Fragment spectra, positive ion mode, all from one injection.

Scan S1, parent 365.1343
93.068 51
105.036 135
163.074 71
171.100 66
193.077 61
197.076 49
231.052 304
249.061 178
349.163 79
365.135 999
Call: Ion formula C20H22NaO5+; adduct and structure open. This ion alone may not settle the call. Retention 3.0 min.

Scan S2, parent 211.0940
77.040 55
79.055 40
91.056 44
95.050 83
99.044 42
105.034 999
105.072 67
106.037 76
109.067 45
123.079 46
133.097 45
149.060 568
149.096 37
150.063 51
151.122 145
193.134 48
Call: [M+H]+ of C11H14O4, probably 2-(2-Hydroxyethoxy)ethyl benzoate, O=C(OCCOCCO)c1ccccc1. Class: Benzene and substituted derivatives. Estimated probability 0.73. Retention 3.0 min.
Peak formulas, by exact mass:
- 149.060 C9H9O2+ (piece *CCOC(=O)c1ccccc1)
- 123.079 C8H11O+ (C3H4O3 lost)
- 109.067 C7H9O+
- 105.034 C7H5O+ benzoyl
- 99.044 C5H7O2+
- 95.050 C6H7O+
- 91.056 C7H7+
- 77.040 C6H5+ phenyl
Structure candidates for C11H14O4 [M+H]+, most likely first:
- 2-(2-Hydroxyethoxy)ethyl benzoate, O=C(OCCOCCO)c1ccccc1, p=73%
- something else, p=27%

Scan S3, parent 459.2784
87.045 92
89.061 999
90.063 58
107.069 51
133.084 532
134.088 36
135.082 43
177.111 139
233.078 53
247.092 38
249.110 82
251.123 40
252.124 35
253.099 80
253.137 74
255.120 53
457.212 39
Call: [M+H]+ of C20H42O11, probably decaethylene glycol, OCCOCCOCCOCCOCCOCCOCCOCCOCCOCCO. Class: Organooxygen compounds. Estimated probability 0.88. Retention 3.1 min.
Peak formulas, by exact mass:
- 249.110 C14H17O4+
- 177.111 C8H17O4+ (piece *CCOCCOCCOCCO)
- 135.082 C9H11O+
- 133.084 C6H13O3+ (piece *CCOCCOCCO)
- 107.069 C4H11O3+ (piece *OCCOCCO)
- 89.061 C4H9O2+ (piece *CCOCCO)
- 87.045 C4H7O2+
Structure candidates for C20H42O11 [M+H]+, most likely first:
- decaethylene glycol, OCCOCCOCCOCCOCCOCCOCCOCCOCCOCCO, p=88%
- something else, p=12%

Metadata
Sample origin: Homo sapiens
Mass spectrometer: maXis
Preparation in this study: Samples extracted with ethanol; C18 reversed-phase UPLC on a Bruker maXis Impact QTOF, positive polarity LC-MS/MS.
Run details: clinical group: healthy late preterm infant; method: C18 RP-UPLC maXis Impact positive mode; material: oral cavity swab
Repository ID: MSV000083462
